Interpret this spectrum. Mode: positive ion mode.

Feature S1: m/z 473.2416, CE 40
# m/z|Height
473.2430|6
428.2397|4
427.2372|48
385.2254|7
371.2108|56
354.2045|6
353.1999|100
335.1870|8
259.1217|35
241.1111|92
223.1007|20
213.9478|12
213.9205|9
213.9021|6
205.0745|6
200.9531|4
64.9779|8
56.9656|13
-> Mass differences fit CH2O2 to 427.2372. Tentative formulas, best first: C22H38N2O7P+ (76% of fragment height). Observed at 6.9 min.

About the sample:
Organism or sample type: Triticum aestivum
Mass spectrometer: Thermo Q Exactive HF-X Orbitrap
Extract: 80% methanol
Method: positive polarity, C18
Strain: Zhoumai 22
Material: grain
Sample: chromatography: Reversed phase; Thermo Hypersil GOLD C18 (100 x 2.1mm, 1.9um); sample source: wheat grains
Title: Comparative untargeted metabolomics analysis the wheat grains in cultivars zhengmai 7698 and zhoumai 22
